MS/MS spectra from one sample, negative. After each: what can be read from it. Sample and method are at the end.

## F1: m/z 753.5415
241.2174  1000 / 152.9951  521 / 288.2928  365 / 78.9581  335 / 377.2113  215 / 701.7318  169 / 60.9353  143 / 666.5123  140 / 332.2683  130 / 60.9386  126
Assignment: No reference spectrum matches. Ranked ion formulas (unconfirmed): C38H78N2O10P-, score 0.34. It comes off at 667 s.

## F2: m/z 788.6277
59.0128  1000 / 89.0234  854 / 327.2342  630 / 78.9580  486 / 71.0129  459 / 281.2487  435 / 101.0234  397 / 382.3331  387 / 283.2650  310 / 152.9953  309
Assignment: Ion formula C44H86NO10-; adduct and structure open. It comes off at 673 s.

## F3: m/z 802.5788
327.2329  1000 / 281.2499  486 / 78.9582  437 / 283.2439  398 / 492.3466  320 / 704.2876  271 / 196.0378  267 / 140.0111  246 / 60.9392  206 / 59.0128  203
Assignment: Probably PE O-42:7, C47H82NO7P, as [M-H]-. Confidence 0.74. It comes off at 701 s.
Assigned peaks: 281.2499 = C18H33O2-; 283.2439 = C21H31-; 492.3466 = C25H51NO6P-

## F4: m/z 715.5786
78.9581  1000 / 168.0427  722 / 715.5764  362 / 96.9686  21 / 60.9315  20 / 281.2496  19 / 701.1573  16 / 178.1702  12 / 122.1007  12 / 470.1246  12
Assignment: Best ion formula, uncertain: C40H80N2O6P-. Another ion of the same compound would help confirm this. It comes off at 645 s.

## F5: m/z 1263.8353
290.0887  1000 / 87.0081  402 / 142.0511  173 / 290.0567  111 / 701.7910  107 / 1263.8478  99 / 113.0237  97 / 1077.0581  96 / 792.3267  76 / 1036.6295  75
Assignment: Likely formula C65H120N2O21 ([M-H]-, ion C65H119N2O21-). Class: Sphingolipids. Confidence 0.89. It comes off at 714 s.
Assigned peaks: 142.0511 = C6H8NO3-; 290.0567 = C13H10N2O6-•; 290.0887 = C11H16NO8-; 1263.8478 = C65H119N2O21- (precursor)
Ranked candidates for C65H120N2O21 [M-H]-: 28% GM3 d18:1/24:0, CCCCCCCCCCCCCC=CC(O)C(COC1OC(CO)C(OC2OC(CO)C(O)C(OC3(C(=O)O)CC(O)C(NC(C)=O)C(C(O)C(O)CO)O3)C2O)C(O)C1O)NC(=O)CCCCCCCCCCCCCCCCCCCCCCC; 10% GM3 d20:1/22:0, CCCCCCCCCCCCCCCC=CC(O)C(COC1OC(CO)C(OC2OC(CO)C(O)C(OC3(C(=O)O)CC(O)C(NC(C)=O)C(C(O)C(O)CO)O3)C2O)C(O)C1O)NC(=O)CCCCCCCCCCCCCCCCCCCCC; 62% other

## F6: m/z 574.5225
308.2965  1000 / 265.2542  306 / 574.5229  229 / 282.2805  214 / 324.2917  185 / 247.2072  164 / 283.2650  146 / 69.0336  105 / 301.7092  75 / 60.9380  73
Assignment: A weak lead: Cer 37:3;O2, C37H69NO3, [M-H]-. Confidence 0.76. It comes off at 658 s.
Assigned peaks: 247.2072 = C17H27O-; 265.2542 = C18H33O-; 282.2805 = C18H36NO-; 283.2650 = C18H35O2-; 308.2965 = C20H38NO-; 324.2917 = C20H38NO2-; 574.5229 = C37H68NO3- (precursor)

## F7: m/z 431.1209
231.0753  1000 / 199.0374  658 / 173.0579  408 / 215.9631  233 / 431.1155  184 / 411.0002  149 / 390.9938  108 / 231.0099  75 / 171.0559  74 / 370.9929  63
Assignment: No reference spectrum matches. Formula: undetermined. It comes off at 705 s.

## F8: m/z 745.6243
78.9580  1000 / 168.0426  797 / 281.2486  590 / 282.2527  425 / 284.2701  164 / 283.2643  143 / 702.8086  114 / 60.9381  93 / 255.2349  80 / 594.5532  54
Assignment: Best ion formula, uncertain: C42H86N2O6P-. Another ion of the same compound would help confirm this. The spectrum may be mixed. It comes off at 706 s.

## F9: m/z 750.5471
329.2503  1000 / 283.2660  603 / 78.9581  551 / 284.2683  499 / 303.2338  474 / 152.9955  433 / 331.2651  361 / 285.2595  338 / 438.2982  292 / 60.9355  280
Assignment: Likely formula C43H78NO7P ([M-H]-, ion C43H77NO7P-). Confidence 0.77. It comes off at 657 s.
Assigned peaks: 152.9955 = C3H6O5P-; 283.2660 = C18H35O2-; 285.2595 = C21H33-; 303.2338 = C20H31O2-; 329.2503 = C22H33O2-; 331.2651 = C22H35O2-

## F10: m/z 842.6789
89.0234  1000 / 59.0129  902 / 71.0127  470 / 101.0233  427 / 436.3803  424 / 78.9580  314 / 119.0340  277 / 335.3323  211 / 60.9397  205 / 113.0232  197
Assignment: Best ion formula, uncertain: C48H92NO10-. This scan alone may not settle the call. It comes off at 708 s.

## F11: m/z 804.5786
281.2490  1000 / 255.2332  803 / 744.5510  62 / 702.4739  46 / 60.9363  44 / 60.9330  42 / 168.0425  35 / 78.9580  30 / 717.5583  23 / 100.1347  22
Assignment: Probably PC 34:1, C42H82NO8P, as [M+HCOO]-. Confidence 0.88. It comes off at 637 s.
Assigned peaks: 255.2332 = C16H31O2-; 281.2490 = C18H33O2-; 702.4739 = C37H69NO9P- loss of C6H14O

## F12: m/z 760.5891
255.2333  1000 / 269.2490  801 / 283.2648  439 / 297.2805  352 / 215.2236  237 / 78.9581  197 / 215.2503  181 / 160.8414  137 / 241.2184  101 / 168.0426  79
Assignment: Likely formula C42H84NO8P ([M-H]-, ion C42H83NO8P-). Confidence 0.90. It comes off at 703 s.
Assigned peaks: 241.2184 = C15H29O2-; 255.2333 = C16H31O2-; 269.2490 = C17H33O2-; 283.2648 = C18H35O2-; 297.2805 = C19H37O2-

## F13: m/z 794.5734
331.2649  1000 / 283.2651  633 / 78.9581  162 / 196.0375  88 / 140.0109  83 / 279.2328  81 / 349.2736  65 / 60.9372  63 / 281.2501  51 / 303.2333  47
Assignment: Probably PE 38:1, C43H84NO8P, as [M+Na-2H]-. Another ion of the same compound would help confirm this. Confidence 0.89. It comes off at 686 s.
Assigned peaks: 196.0375 = C3H12NNaO5P-; 281.2501 = C18H33O2-; 283.2651 = C18H35O2-; 349.2736 = C20H38NaO3-

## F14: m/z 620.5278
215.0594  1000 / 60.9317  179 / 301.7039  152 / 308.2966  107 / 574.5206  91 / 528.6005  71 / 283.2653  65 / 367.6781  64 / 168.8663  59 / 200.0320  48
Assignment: Best ion formula, uncertain: C38H70NO5-. It comes off at 657 s.

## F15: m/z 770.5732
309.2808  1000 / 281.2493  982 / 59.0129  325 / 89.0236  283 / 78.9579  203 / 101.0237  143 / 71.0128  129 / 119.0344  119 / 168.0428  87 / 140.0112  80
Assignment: Likely formula C43H82NO8P ([M-H]-, ion C43H81NO8P-). This scan alone may not settle the call. Confidence 0.93. The spectrum may be mixed. It comes off at 691 s.
Assigned peaks: 281.2493 = C18H33O2-; 309.2808 = C20H37O2-

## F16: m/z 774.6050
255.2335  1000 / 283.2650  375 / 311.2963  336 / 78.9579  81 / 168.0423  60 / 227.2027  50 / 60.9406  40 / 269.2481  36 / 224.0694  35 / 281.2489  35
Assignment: Likely formula C43H86NO8P ([M-H]-, ion C43H85NO8P-). Class: Glycerophospholipids. Confidence 0.90. It comes off at 720 s.
Assigned peaks: 227.2027 = C14H27O2-; 255.2335 = C16H31O2-; 283.2650 = C18H35O2-; 311.2963 = C20H39O2-

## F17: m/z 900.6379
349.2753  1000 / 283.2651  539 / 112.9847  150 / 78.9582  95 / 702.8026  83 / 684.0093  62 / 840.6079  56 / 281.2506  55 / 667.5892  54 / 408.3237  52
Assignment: Best ion formula, uncertain: C49H91NO11P-. Confidence 0.59. It comes off at 678 s.
Assigned peaks: 281.2506 = C18H33O2-; 283.2651 = C18H35O2-; 349.2753 = C22H37O3-; 667.5892 = C41H79O6-
Ranked candidates for C48H90NO9P [M+HCOO]-: 13% CCCCCCCCCCCCCCCCCC(=O)OCC(COP(=O)([O-])OCC[N+](C)(C)C)OC(=O)CCCCCCCCCCc1oc(CCCCC)c(C)c1C (in silico); 87% other

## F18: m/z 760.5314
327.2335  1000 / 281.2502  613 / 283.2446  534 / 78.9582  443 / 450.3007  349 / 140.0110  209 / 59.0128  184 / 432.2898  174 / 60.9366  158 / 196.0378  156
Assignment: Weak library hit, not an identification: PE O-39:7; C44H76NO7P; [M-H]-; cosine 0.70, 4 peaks. Formula: undetermined. It comes off at 638 s.

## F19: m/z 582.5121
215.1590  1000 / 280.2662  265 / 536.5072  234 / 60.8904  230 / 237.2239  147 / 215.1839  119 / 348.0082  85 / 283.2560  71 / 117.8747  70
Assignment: Ion formula C35H68NO5-; adduct and structure open. Some main peaks are unassigned, so the spectrum may be mixed. It comes off at 641 s.

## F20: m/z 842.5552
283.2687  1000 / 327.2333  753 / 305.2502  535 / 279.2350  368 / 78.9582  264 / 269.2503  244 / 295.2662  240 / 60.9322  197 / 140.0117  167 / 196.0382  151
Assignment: Best ion formula, uncertain: C45H81NO11P-. Confidence 0.74. It comes off at 636 s.
Assigned peaks: 140.0117 = C2H7NO4P-; 196.0382 = C5H11NO5P-; 269.2503 = C17H33O2-; 279.2350 = C18H31O2-; 295.2662 = C19H35O2-; 305.2502 = C20H33O2-

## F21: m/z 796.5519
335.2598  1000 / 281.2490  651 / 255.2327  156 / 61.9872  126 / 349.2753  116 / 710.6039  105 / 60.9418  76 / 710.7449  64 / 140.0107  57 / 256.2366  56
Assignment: Best ion formula, uncertain: C44H79NO9P-. Another ion of the same compound would help confirm this. Confidence 0.73. It comes off at 634 s.
Assigned peaks: 255.2327 = C16H31O2-; 281.2490 = C18H33O2-; 335.2598 = C21H35O3-; 349.2753 = C22H37O3-

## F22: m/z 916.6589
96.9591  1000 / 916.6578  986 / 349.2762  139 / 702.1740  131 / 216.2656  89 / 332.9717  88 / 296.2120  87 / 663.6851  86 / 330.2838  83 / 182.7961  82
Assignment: Best ion formula, uncertain: C50H94NO11S-. It comes off at 710 s.

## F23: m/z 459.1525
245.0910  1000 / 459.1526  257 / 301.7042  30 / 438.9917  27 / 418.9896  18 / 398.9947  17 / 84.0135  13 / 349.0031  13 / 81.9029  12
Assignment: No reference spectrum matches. Ranked ion formulas (unconfirmed): C21H23N4O8-, score 0.25. It comes off at 666 s.

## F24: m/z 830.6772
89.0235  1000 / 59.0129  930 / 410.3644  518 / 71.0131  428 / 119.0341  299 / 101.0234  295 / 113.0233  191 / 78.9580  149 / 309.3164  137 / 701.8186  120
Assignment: Best ion formula, uncertain: C47H92NO10-. Another ion of the same compound would help confirm this. It comes off at 720 s.

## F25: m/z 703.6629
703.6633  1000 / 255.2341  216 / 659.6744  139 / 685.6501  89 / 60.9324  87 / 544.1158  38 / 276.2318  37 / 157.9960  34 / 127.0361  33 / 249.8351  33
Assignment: Best ion formula, uncertain: C46H87O4-. Confidence 0.75. It comes off at 670 s.
Assigned peaks: 255.2341 = C16H31O2-; 659.6744 = C45H87O2- loss of CO2; 685.6501 = C46H85O3- loss of H2O; 703.6633 = C46H87O4- (precursor)

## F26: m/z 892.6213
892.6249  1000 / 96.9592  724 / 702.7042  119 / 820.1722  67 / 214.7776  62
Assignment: Best ion formula, uncertain: C47H90NO12S-. It comes off at 690 s.

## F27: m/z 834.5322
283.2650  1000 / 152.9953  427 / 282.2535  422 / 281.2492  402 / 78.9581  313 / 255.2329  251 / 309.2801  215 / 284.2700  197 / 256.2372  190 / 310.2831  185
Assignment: Probably PS 40:6, C46H78NO10P, as [M-H]-. Confidence 0.79. The spectrum may be mixed. It comes off at 681 s.
Assigned peaks: 255.2329 = C16H31O2-; 281.2492 = C18H33O2-; 283.2650 = C18H35O2-; 309.2801 = C20H37O2-

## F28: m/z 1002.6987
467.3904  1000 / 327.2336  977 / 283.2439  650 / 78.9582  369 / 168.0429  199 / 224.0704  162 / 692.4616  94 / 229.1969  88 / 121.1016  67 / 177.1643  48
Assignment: Best ion formula, uncertain: C61H97NO8P-. Another ion of the same compound would help confirm this. Confidence 0.88. It comes off at 691 s.
Assigned peaks: 168.0429 = C4H11NO4P-; 224.0704 = C7H15NO5P-; 229.1969 = C17H25-; 283.2439 = C21H31-

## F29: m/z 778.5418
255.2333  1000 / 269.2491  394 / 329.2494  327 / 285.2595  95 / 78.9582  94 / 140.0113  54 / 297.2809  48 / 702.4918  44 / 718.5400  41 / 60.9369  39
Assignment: Likely formula C44H78NO8P ([M-H]-, ion C44H77NO8P-). Confidence 0.97. The spectrum may be mixed. It comes off at 646 s.
Assigned peaks: 255.2333 = C16H31O2-; 269.2491 = C17H33O2-; 285.2595 = C21H33-; 297.2809 = C19H37O2-; 329.2494 = C22H33O2-; 702.4918 = C41H69NO6P- loss of C3H8O2
Ranked candidates for C44H78NO8P [M-H]-: 11% PE-NMe(16:0/22:5(4Z,7Z,10Z,13Z,16Z)), CCCCCC=CCC=CCC=CCC=CCC=CCCC(=O)OC(COC(=O)CCCCCCCCCCCCCCC)COP(=O)(O)OCCNC; 7% PE-NMe(22:5(4Z,7Z,10Z,13Z,16Z)/16:0), CCCCCC=CCC=CCC=CCC=CCC=CCCC(=O)OCC(COP(=O)(O)OCCNC)OC(=O)CCCCCCCCCCCCCCC; 82% other

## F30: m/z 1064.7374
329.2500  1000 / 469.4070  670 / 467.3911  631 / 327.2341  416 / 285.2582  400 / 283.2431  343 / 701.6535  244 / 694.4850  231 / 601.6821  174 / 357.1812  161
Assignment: Likely formula C62H102NO8P ([M+HCOO]-, ion C63H103NO10P-). Class: Glycerophospholipids. This scan alone may not settle the call. Confidence 0.77. It comes off at 718 s.
Assigned peaks: 283.2431 = C21H31-; 327.2341 = C22H31O2-; 329.2500 = C22H33O2-; 469.4070 = C32H53O2-

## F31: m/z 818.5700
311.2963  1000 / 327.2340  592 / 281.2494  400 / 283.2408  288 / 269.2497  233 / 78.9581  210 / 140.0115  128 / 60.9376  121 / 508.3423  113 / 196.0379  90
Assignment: Probably PE 40:3, C45H84NO8P, as [M+Na-2H]-. Another ion of the same compound would help confirm this. Confidence 0.84. It comes off at 679 s.
Assigned peaks: 269.2497 = C17H33O2-; 281.2494 = C18H33O2-; 311.2963 = C20H39O2-; 327.2340 = C22H31O2-

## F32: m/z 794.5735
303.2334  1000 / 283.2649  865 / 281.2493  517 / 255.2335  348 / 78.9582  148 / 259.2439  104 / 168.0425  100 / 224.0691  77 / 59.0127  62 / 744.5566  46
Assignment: Likely formula C45H82NO8P ([M-H]-, ion C45H81NO8P-). Confidence 0.93. It comes off at 640 s.
Assigned peaks: 224.0691 = C7H15NO5P-; 255.2335 = C16H31O2-; 259.2439 = C19H31-; 281.2493 = C18H33O2-; 283.2649 = C18H35O2-; 303.2334 = C20H31O2-; 744.5566 = C41H79NO8P- loss of C4H2
Ranked candidates for C45H82NO8P [M-H]-: 30% PE-NMe2(18:0/20:4(5Z,8Z,11Z,14Z)), CCCCCC=CCC=CCC=CCC=CCCCC(=O)OC(COC(=O)CCCCCCCCCCCCCCCCC)COP(=O)(O)OCCN(C)C; 10% PE-NMe2(20:4(8Z,11Z,14Z,17Z)/18:0), CCC=CCC=CCC=CCC=CCCCCCCC(=O)OCC(COP(=O)(O)OCCN(C)C)OC(=O)CCCCCCCCCCCCCCCCC; 60% other

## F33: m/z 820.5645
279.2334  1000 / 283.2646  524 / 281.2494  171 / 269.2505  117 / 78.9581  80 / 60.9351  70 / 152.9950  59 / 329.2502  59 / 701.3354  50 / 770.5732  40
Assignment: A weak lead: PC 36:2, C44H84NO8P, [M+Cl]-. Confidence 0.53. It comes off at 649 s.
Assigned peaks: 269.2505 = C17H33O2-; 279.2334 = C18H31O2-; 281.2494 = C18H33O2-; 283.2646 = C18H35O2-; 329.2502 = C22H33O2-

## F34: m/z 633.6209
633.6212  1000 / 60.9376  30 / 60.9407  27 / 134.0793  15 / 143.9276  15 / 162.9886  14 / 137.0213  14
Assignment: Reads as inorganic or metal-containing ion. Confidence 0.65. It comes off at 699 s.

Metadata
Organism: Danio rerio
Instrument: Thermo Q Exactive HF-X Orbitrap
Material: muscle
Time: 4 weeks
Method: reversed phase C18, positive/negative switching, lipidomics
Genotype: tango2 mutant
Sample: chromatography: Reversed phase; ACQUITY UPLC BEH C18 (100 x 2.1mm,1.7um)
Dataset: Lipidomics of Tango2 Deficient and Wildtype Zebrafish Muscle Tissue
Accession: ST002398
